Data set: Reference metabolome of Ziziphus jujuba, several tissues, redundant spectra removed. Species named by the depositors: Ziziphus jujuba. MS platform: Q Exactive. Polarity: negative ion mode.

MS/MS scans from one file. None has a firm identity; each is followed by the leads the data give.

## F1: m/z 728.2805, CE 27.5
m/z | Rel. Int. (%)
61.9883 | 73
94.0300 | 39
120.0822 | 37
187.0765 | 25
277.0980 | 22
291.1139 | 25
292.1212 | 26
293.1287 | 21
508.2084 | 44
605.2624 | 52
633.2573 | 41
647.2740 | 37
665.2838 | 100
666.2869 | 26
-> Small ions: 120.0822 C8H10N-, 94.0300 C5H4NO-.

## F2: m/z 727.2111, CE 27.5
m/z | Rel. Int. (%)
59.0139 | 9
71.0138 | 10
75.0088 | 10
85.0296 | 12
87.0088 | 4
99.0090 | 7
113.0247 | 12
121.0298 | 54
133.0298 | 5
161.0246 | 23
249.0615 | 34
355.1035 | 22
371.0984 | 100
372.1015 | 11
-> Small ions: 113.0247 C5H5O3-, 99.0090 C4H3O3-, 85.0296 C4H5O2-, 75.0088 C2H3O3-, 71.0138 C3H3O2-, 59.0139 C2H3O2-.

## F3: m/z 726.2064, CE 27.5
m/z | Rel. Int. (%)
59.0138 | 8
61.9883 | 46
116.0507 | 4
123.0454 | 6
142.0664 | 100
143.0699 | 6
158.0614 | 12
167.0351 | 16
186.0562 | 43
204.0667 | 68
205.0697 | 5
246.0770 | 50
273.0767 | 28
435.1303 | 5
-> Small ions: 142.0664 C10H8N-, 123.0454 C7H7O2-, 59.0138 C2H3O2-.

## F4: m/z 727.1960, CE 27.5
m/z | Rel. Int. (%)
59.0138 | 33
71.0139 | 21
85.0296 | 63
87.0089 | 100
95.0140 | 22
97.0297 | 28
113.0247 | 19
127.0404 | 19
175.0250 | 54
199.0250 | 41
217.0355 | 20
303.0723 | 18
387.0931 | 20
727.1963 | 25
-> Likely formula C28H40O22 ([M-H]-, ion C28H39O22-). Estimated probability 0.75.
Peaks:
  727.1963 C28H39O22- (precursor)
  387.0931 C16H19O11-
  303.0723 C12H15O9-
  217.0355 C8H9O7-
  199.0250 C8H7O6-
  175.0250 C6H7O6-
  127.0404 C6H7O3-
  113.0247 C5H5O3-
  97.0297 C5H5O2-
  95.0140 C5H3O2-
  87.0089 C3H3O3-
  85.0296 C4H5O2-
  71.0139 C3H3O2-
  59.0138 C2H3O2-

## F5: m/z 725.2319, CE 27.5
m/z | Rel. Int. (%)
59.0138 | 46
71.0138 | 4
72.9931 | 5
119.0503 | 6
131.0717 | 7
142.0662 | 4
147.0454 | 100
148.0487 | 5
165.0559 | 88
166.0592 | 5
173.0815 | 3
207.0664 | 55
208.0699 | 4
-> Small ions: 131.0717 C6H11O3-, 59.0138 C2H3O2-.

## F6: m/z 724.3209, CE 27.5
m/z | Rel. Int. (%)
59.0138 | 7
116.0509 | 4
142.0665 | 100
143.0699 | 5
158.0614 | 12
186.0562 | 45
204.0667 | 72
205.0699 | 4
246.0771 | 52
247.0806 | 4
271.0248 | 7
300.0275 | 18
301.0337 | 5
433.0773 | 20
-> Small ions: 142.0665 C10H8N-, 59.0138 C2H3O2-.

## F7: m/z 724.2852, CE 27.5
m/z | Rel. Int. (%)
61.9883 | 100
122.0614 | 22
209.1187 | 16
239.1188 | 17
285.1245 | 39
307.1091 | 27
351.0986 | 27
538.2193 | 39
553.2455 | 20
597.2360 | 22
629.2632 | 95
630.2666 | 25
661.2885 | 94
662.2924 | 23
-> Small ions: 122.0614 C7H8NO-.

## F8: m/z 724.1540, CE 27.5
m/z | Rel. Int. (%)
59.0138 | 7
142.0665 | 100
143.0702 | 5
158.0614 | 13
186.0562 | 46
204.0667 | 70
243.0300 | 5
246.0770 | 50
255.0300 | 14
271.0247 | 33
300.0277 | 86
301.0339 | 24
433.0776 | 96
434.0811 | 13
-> Small ions: 142.0665 C10H8N-, 59.0138 C2H3O2-.

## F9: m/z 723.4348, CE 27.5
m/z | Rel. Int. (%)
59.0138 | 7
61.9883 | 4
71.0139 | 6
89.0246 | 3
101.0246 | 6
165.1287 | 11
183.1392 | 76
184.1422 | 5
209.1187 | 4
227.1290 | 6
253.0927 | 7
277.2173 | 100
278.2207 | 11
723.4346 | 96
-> Tentative composition C39H63O12-. Estimated probability 0.50.
Peaks:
  723.4346 C39H63O12- (precursor)
  277.2173 C18H29O2-
  253.0927 C9H17O8-
  227.1290 C12H19O4-
  209.1187 C12H17O3-
  183.1392 C11H19O2-
  165.1287 C11H17O-
  101.0246 C4H5O3-
  71.0139 C3H3O2-
  59.0138 C2H3O2-

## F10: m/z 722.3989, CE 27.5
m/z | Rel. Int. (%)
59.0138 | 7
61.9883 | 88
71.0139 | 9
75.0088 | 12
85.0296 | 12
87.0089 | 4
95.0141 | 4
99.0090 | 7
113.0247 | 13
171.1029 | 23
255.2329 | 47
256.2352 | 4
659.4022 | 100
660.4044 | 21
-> Small ions: 171.1029 C9H15O3-, 113.0247 C5H5O3-, 99.0090 C4H3O3-, 85.0296 C4H5O2-, 75.0088 C2H3O3-, 71.0139 C3H3O2-, 59.0138 C2H3O2-.

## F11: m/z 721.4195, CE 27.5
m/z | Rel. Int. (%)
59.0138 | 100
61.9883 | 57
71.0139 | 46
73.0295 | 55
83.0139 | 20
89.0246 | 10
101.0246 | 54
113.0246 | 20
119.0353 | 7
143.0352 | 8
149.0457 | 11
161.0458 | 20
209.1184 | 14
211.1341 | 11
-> Small ions: 161.0458 C6H9O5-, 149.0457 C5H9O5-, 143.0352 C6H7O4-, 119.0353 C4H7O4-, 113.0246 C5H5O3-, 101.0246 C4H5O3-, 89.0246 C3H5O3-, 83.0139 C4H3O2-, 73.0295 C3H5O2-, 71.0139 C3H3O2-, 59.0138 C2H3O2-. Commonly read as 161.0458 (hexose fragment), 113.0246 (hexuronic acid or hexose fragment), though other structures fit. Candidate ion formulas, none certain: C38H62N2O9P-, score 0.12.

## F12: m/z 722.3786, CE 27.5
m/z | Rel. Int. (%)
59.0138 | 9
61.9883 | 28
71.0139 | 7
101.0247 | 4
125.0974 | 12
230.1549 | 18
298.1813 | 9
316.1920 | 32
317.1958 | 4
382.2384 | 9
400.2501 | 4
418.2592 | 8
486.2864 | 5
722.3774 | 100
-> Small ions: 125.0974 C8H13O-, 101.0247 C4H5O3-, 71.0139 C3H3O2-, 59.0138 C2H3O2-.

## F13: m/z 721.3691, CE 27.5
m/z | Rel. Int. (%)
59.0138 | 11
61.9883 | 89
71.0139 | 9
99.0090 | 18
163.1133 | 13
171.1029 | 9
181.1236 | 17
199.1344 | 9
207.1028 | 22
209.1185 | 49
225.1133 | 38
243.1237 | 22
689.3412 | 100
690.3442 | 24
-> Small ions: 171.1029 C9H15O3-, 163.1133 C11H15O-, 99.0090 C4H3O3-, 71.0139 C3H3O2-, 59.0138 C2H3O2-.

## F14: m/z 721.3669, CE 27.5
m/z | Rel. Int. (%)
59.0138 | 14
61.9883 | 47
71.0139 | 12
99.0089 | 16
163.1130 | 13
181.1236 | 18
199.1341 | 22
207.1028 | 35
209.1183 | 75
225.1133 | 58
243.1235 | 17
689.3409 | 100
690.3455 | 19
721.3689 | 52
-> Tentative composition C34H57O16-. Estimated probability 0.81.
Peaks:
  721.3689 C34H57O16- (precursor)
  689.3409 C33H53O15- (CH4O lost)
  243.1235 C12H19O5-
  225.1133 C12H17O4-
  209.1183 C12H17O3-
  207.1028 C12H15O3-
  199.1341 C11H19O3-
  181.1236 C11H17O2-
  163.1130 C11H15O-
  99.0089 C4H3O3-
  71.0139 C3H3O2-
  59.0138 C2H3O2-

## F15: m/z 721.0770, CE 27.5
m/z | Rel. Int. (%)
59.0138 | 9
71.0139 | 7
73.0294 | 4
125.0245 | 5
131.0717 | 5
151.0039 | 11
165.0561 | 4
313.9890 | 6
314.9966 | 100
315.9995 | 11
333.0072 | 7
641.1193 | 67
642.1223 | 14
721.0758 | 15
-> Small ions: 71.0139 C3H3O2-, 59.0138 C2H3O2-.

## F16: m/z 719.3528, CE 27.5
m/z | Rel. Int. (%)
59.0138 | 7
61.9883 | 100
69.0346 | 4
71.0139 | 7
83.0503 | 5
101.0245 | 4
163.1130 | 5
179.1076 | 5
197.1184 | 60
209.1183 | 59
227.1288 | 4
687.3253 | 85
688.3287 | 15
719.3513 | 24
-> Small ions: 71.0139 C3H3O2-, 59.0138 C2H3O2-.

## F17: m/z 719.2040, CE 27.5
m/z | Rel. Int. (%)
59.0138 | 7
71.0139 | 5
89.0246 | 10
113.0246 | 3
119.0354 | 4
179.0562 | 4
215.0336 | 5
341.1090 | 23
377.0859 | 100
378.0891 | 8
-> Small ions: 89.0246 C3H5O3-, 71.0139 C3H3O2-, 59.0138 C2H3O2-.

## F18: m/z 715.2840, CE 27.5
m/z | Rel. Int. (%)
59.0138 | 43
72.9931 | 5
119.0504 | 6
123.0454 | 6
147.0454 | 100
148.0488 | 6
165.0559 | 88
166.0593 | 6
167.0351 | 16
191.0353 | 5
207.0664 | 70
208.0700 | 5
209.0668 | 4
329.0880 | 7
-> Small ions: 123.0454 C7H7O2-, 59.0138 C2H3O2-.

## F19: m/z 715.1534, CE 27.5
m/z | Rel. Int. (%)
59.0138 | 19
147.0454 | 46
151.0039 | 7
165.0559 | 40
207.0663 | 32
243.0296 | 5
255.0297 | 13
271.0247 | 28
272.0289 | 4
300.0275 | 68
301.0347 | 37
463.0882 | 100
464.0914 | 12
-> Likely formula C33H32O18 ([M-H]-, ion C33H31O18-). Likely class: Flavonoids. Estimated probability 0.80.
Peaks:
  463.0882 C21H19O12-
  300.0275 C15H8O7-•
  243.0296 C13H7O5-
  207.0663 C11H11O4-
  165.0559 C9H9O3-
  147.0454 C9H7O2-
  59.0138 C2H3O2-

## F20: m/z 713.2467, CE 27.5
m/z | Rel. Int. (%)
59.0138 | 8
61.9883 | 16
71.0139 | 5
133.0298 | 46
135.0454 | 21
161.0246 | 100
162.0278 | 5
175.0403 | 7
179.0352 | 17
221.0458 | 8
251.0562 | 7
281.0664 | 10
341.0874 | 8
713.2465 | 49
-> Small ions: 71.0139 C3H3O2-, 59.0138 C2H3O2-.

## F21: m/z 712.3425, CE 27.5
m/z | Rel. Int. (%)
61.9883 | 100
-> Candidate ion formulas, none certain: C49H46NO4-, score 0.15.

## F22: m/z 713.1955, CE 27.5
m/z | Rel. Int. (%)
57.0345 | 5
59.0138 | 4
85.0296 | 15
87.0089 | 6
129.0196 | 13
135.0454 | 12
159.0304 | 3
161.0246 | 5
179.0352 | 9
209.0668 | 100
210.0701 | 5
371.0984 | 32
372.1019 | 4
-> Small ions: 129.0196 C5H5O4-, 87.0089 C3H3O3-, 85.0296 C4H5O2-, 57.0345 C3H5O-.

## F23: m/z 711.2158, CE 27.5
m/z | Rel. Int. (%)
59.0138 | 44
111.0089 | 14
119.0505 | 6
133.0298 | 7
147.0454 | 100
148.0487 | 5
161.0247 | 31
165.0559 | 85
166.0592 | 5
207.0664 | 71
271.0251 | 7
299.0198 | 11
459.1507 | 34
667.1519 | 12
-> Small ions: 111.0089 C5H3O3-, 59.0138 C2H3O2-.

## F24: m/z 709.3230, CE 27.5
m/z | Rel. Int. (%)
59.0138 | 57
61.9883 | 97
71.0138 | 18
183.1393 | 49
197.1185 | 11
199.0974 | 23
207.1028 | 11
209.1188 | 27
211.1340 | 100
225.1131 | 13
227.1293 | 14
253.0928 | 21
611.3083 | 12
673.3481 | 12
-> Neutral losses: HCl to 673.3481. Small ions: 71.0138 C3H3O2-, 59.0138 C2H3O2-. Candidate ion formulas, none certain: C40H45N4O8-, score 0.09.

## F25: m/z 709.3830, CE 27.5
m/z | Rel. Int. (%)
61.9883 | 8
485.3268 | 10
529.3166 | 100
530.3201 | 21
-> Candidate ion formulas, none certain: C36H58N2O10P-, score 0.12.

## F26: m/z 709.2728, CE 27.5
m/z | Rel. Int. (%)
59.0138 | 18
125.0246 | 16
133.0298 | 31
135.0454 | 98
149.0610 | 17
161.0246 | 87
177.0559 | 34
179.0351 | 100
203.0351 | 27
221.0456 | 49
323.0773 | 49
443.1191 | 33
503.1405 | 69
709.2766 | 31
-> Small ions: 125.0246 C6H5O3-, 59.0138 C2H3O2-.

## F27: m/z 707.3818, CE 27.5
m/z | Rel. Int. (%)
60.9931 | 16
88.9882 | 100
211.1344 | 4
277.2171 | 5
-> Candidate ion formulas, none certain: C40H56N2O7P-, score 0.17.

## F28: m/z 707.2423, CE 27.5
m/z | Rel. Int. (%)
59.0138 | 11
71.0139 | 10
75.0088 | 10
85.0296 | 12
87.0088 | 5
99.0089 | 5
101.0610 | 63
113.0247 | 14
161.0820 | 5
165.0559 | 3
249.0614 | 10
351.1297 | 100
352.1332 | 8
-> Small ions: 113.0247 C5H5O3-, 101.0610 C5H9O2-, 85.0296 C4H5O2-, 75.0088 C2H3O3-, 71.0139 C3H3O2-, 59.0138 C2H3O2-.

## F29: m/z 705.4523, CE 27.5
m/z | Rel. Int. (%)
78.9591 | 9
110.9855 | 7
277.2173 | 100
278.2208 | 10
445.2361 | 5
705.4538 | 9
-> [M-H]- of C40H67O8P; probably CCC=CCC=CCC=CCCCCCCCC(=O)OCC(COP(=O)(O)OC)OC(=O)CCCCCCCC=CCC=CCC=CCC or a near isomer. Likely class: Glycerophospholipids. Estimated probability 0.73.
Peaks:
  705.4538 C40H66O8P- (precursor)
  445.2361 C22H38O7P-
  277.2173 C18H29O2-
  110.9855 CH4O4P-
  78.9591 O3P-
Candidates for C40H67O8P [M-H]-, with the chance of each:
  CCC=CCC=CCC=CCCCCCCCC(=O)OCC(COP(=O)(O)OC)OC(=O)CCCCCCCC=CCC=CCC=CCC, p=0.73
  CCC=CCC=CCC=CCC=CCCCCCCC(=O)OC(COC(=O)CCCCCCCC=CCC=CCCC)COP(=O)(O)OC, p=0.04
  other, p=0.23
